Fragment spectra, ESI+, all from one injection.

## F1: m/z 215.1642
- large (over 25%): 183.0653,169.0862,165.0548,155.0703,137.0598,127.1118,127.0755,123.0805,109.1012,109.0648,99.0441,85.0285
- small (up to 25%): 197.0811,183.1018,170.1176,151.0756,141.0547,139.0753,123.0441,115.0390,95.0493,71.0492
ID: Ion C12H23O3+, likely [M+H]+ of C12H22O3; structure open. Eluted at 9.8 min.

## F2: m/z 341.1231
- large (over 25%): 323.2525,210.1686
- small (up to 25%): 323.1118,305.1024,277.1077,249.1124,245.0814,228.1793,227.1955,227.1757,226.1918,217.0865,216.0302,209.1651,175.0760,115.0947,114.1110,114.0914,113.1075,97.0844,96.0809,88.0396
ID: The ion is C16H21O8+. A better scan would help confirm this. Some main peaks are unassigned, so the spectrum may be mixed. Eluted at 10.0 min.

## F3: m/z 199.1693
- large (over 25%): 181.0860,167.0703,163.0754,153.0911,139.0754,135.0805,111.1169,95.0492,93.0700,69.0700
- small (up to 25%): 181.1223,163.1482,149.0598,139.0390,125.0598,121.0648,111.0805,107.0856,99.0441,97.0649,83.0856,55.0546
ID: The ion is C12H23O2+. Some main peaks are unassigned, so the spectrum may be mixed. Eluted at 10.0 min.

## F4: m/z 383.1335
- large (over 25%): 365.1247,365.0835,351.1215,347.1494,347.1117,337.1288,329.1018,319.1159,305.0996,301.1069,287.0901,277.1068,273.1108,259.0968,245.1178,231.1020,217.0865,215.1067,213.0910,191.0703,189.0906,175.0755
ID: Neutral losses: 2 H2O to 347.1117, CH2O2 to 337.1288, 3 H2O to 329.1018. Eluted at 10.0 min.

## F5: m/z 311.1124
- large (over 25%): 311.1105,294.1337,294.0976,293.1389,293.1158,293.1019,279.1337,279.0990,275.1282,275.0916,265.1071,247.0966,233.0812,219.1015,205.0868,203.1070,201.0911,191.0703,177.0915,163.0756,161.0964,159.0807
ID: Ion C15H19O7+, likely [M+H]+ of C15H18O7; structure open. Eluted at 9.9 min.
Assigned peaks: 159.0807: C11H11O+ | 161.0964: C11H13O+ | 163.0756: C10H11O2+ | 177.0915: C11H13O2+ | 191.0703: C11H11O3+ | 201.0911: C13H13O2+ | 203.1070: C13H15O2+ | 205.0868: C12H13O3+ | 219.1015: C13H15O3+ | 233.0812: C13H13O4+ | 247.0966: C14H15O4+ | 265.1071: C14H17O5+ | 275.0916: C15H15O5+ | 293.1019: C15H17O6+ | 311.1105: precursor

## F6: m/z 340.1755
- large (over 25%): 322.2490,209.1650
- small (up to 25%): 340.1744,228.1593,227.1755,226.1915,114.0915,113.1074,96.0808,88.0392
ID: The ion is C17H26NO6+. A better scan would help confirm this. Some main peaks are unassigned, so the spectrum may be mixed. Eluted at 9.9 min.

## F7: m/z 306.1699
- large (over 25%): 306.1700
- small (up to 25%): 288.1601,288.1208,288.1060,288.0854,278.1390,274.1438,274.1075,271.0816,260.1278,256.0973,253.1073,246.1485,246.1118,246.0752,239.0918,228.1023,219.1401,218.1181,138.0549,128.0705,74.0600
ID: Ion C17H24NO4+, likely [M+H]+ of C17H23NO4; structure open. Eluted at 10.0 min.
Assigned peaks: 74.0600: C3H8NO+ | 128.0705: C6H10NO2+ | 218.1181: C13H16NO2+ | 228.1023: C14H14NO2+ | 246.1118: C14H16NO3+ | 246.1485: C15H20NO2+ | 260.1278: C15H18NO3+ | 274.1438: C16H20NO3+ | 278.1390: C15H20NO4+ | 288.1601: C17H22NO3+ | 306.1700: precursor

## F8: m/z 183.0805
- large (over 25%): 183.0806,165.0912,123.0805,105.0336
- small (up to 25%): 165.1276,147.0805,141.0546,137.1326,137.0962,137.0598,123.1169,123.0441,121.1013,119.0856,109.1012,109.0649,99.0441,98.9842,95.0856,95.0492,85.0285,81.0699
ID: Ion C13H11O+, likely [M+H]+ of C13H10O; structure open. Eluted at 9.8 min.

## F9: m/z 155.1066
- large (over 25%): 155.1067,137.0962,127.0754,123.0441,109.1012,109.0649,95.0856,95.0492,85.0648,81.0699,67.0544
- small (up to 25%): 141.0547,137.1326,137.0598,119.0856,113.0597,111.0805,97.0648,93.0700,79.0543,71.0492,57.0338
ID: Ion C9H15O2+, likely [M+H]+ of C9H14O2; structure open. Eluted at 9.7 min.
Assigned peaks: 57.0338: C3H5O+ | 67.0544: C5H7+ | 71.0492: C4H7O+ | 79.0543: C6H7+ | 81.0699: C6H9+ | 85.0648: C5H9O+ | 93.0700: C7H9+ | 95.0492: C6H7O+ | 95.0856: C7H11+ | 97.0648: C6H9O+ | 109.0649: C7H9O+ | 109.1012: C8H13+ | 111.0805: C7H11O+ | 113.0597: C6H9O2+ | 119.0856: C9H11+ | 127.0754: C7H11O2+ | 137.0962: C9H13O+ | 155.1067: precursor

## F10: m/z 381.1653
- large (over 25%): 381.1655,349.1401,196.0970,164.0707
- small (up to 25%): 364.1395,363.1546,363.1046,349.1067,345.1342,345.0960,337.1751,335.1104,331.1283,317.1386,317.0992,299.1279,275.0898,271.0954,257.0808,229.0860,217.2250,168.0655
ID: Ion C18H25N2O7+, likely [M+H]+ of C18H24N2O7; structure open. A better scan would help confirm this. Eluted at 9.9 min.
Assigned peaks: 164.0707: C9H10NO2+ | 168.0655: C8H10NO3+ | 196.0970: C10H14NO3+ | 229.0860: C14H13O3+ | 257.0808: C15H13O4+ | 331.1283: C17H19N2O5+ | 337.1751: C17H25N2O5+ | 349.1401: C17H21N2O6+ | 363.1546: C18H23N2O6+ | 364.1395: C18H22NO7+ | 381.1655: precursor

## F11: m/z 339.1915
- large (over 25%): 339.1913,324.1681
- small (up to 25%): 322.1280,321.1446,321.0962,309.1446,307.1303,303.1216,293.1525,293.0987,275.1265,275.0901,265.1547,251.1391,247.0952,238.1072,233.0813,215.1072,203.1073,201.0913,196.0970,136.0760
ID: Small ions: 136.0760 C8H10NO+. Formula candidates: C17H27N2O5+, score 0.33. Eluted at 10.0 min.

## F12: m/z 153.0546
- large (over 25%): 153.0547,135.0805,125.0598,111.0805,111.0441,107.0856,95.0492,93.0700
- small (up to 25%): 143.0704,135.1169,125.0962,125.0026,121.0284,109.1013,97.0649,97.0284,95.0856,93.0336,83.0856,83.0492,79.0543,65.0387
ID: The ion is C8H9O3+. Eluted at 10.1 min.
Assigned peaks: 65.0387: C5H5+ | 79.0543: C6H7+ | 83.0492: C5H7O+ | 93.0336: C6H5O+ | 95.0492: C6H7O+ | 97.0284: C5H5O2+ | 97.0649: C6H9O+ | 111.0441: C6H7O2+ | 121.0284: C7H5O2+ | 125.0598: C7H9O2+ | 153.0547: precursor

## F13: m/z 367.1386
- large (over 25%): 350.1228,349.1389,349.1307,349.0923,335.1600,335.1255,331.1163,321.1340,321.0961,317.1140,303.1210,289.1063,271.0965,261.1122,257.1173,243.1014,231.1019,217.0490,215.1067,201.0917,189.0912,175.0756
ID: Ion C18H23O8+, likely [M+H]+ of C18H22O8; structure open. Eluted at 9.8 min.
Assigned peaks: 175.0756: C11H11O2+ | 189.0912: C12H13O2+ | 201.0917: C13H13O2+ | 215.1067: C14H15O2+ | 217.0490: C12H9O4+ | 231.1019: C14H15O3+ | 243.1014: C15H15O3+ | 257.1173: C16H17O3+ | 261.1122: C15H17O4+ | 271.0965: C16H15O4+ | 321.1340: C17H21O6+

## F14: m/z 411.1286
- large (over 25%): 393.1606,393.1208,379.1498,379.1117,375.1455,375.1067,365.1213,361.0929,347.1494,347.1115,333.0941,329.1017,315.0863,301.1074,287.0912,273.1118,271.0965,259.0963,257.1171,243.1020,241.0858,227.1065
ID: Ion C19H23O10+, likely [M+H]+ of C19H22O10; structure open. Eluted at 10.0 min.
Assigned peaks: 227.1065: C15H15O2+ | 241.0858: C15H13O3+ | 243.1020: C15H15O3+ | 257.1171: C16H17O3+ | 259.0963: C15H15O4+ | 271.0965: C16H15O4+ | 273.1118: C16H17O4+ | 287.0912: C16H15O5+ | 301.1074: C17H17O5+ | 315.0863: C17H15O6+ | 329.1017: C18H17O6+ | 361.0929: C18H17O8+ | 375.1067: C19H19O8+

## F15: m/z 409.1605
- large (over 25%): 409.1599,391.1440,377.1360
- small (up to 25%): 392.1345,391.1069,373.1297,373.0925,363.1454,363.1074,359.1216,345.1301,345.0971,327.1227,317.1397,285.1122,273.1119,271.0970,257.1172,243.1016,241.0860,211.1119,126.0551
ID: Neutral losses: NH3 to 392.1345. Small ions: 126.0551 C6H8NO2+. Eluted at 9.9 min.

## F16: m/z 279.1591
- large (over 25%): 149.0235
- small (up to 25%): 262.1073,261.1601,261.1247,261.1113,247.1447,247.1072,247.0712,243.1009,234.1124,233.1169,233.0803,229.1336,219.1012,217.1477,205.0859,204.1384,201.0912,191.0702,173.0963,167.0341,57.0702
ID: Tentatively Dibutyl phthalate, CCCCOC(=O)c1ccccc1C(=O)OCCCC or a related isomer (C16H22O4, [M+H]+). Likely class: Benzene and substituted derivatives. Eluted at 9.8 min.
Assigned peaks: 57.0702: C4H9+ | 149.0235: C8H5O3+
Chance of each structure for C16H22O4 [M+H]+: Dibutyl phthalate, CCCCOC(=O)c1ccccc1C(=O)OCCCC (0.56) | Diisobutyl phthalate, CC(C)COC(=O)c1ccccc1C(=O)OCC(C)C (0.08) | Octyl hydrogen phthalate, CCCCCCCCOC(=O)c1ccccc1C(=O)O (0.06) | Butyl isobutyl phthalate, CCCCOC(=O)c1ccccc1C(=O)OCC(C)C (0.03) | something else (0.27)

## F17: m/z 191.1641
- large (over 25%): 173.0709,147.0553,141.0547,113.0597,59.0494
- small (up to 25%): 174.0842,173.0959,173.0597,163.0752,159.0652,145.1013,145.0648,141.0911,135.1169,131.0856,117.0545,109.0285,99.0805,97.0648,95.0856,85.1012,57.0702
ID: The ion is C10H23O3+. A better scan would help confirm this. Some main peaks are unassigned, so the spectrum may be mixed. Eluted at 9.9 min.

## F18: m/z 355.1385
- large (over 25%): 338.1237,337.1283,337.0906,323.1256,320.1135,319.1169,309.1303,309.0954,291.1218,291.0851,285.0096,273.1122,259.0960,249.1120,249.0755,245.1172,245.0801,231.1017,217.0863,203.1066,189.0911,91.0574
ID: Ion C17H23O8+, likely [M+H]+ of C17H22O8; structure open. Eluted at 10.1 min.
Assigned peaks: 189.0911: C12H13O2+ | 203.1066: C13H15O2+ | 217.0863: C13H13O3+ | 231.1017: C14H15O3+ | 245.0801: C14H13O4+ | 245.1172: C15H17O3+ | 249.0755: C13H13O5+ | 249.1120: C14H17O4+ | 259.0960: C15H15O4+ | 273.1122: C16H17O4+ | 319.1169: C17H19O6+ | 337.1283: C17H21O7+

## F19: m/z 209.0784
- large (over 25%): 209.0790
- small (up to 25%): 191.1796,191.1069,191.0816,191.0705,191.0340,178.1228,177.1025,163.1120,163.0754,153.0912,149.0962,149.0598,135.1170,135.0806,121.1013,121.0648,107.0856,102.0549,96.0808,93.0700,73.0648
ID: Ion formula probably C9H14NaO4+. A better scan would help confirm this. Eluted at 10.0 min.

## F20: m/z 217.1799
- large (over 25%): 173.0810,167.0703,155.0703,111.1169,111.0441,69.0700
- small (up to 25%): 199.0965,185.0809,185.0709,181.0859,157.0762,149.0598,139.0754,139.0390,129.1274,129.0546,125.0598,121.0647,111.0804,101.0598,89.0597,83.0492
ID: Ion C12H25O3+, likely [M+H]+ of C12H24O3; structure open. Some main peaks are unassigned, so the spectrum may be mixed. Eluted at 9.9 min.

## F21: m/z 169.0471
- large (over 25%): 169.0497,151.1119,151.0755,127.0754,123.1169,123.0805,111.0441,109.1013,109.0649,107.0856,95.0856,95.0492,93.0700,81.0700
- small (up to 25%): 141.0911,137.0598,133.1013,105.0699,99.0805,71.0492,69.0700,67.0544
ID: Ion formula probably C6H10NaO4+. The call may need more than this one scan. Some main peaks are unassigned, so the spectrum may be mixed. Eluted at 9.9 min.

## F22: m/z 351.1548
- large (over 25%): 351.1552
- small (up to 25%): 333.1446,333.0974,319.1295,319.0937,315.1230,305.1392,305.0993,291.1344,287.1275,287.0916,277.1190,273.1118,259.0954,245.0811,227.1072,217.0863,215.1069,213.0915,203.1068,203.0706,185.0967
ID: Ion formula probably C17H23N2O6+. A better scan would help confirm this. Eluted at 9.9 min.
Assigned peaks: 185.0967: C13H13O+ | 203.0706: C12H11O3+ | 203.1068: C13H15O2+ | 213.0915: C14H13O2+ | 215.1069: C14H15O2+ | 217.0863: C13H13O3+ | 227.1072: C15H15O2+ | 245.0811: C14H13O4+ | 273.1118: C16H17O4+ | 277.1190: C14H17N2O4+ | 287.0916: C16H15O5+ | 291.1344: C15H19N2O4+ | 319.1295: C16H19N2O5+ | 333.1446: C17H21N2O5+ | 351.1552: precursor

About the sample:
Source given for the study: environmental samples
This injection: extract: PPL solid-phase extraction; material: algae extract 45% in marine DOM; method: laboratory 24
Title: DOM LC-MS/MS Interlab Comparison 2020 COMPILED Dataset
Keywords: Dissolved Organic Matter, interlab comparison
